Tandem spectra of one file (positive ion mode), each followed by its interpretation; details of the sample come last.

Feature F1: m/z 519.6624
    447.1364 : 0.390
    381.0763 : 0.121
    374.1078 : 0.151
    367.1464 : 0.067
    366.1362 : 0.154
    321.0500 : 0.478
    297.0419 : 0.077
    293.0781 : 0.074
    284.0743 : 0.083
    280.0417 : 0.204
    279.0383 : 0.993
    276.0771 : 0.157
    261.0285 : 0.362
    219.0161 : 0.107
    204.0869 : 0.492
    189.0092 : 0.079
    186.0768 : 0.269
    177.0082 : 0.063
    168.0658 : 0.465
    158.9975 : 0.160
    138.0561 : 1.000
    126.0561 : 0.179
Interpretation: Fragments with one fitting formula: 168.0658 C8H10NO3+. RT 13 s.

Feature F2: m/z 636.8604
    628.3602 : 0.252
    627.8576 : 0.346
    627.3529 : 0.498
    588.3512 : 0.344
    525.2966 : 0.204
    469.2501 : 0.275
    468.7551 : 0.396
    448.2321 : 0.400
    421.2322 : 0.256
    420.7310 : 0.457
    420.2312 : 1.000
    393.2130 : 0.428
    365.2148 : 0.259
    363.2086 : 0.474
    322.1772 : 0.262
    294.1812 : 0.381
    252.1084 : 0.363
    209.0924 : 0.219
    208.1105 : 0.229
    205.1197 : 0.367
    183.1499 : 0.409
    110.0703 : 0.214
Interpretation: Unknown. RT 203 s.

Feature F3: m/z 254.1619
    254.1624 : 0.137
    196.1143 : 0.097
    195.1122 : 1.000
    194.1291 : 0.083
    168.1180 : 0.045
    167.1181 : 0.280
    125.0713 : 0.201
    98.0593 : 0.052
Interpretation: Tentatively Verpacamide A, NC(N)=NCCCC1NC(=O)C2CCCN2C1=O or a related isomer (C11H19N5O2, [M+H]+). Class: Carboxylic acids and derivatives. RT 25 s.
Peak assignments: 98.0593 C5H8NO+ | 125.0713 C6H9N2O+ | 167.1181 C9H15N2O+ (loss of C2H5N3O) | 194.1291 C10H16N3O+ (loss of CH4N2O) | 195.1122 C10H15N2O2+ (loss of CH5N3) | 254.1624 C11H20N5O2+ precursor
Candidates for C11H19N5O2 [M+H]+, with the chance of each: 58% Verpacamide A, NC(N)=NCCCC1NC(=O)C2CCCN2C1=O | 42% something else

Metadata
Organism or sample type: Homo sapiens
Mass spectrometer: maXis
Study design: Human breast milk from mothers of late preterm infants was profiled by untargeted metabolomics.
Preparation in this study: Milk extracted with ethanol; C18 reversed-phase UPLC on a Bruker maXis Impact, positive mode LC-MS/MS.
Clinical group: healthy
Extract: ethanol
Method: C18 RP-UPLC, positive mode, Bruker maXis Impact
Material: breast milk
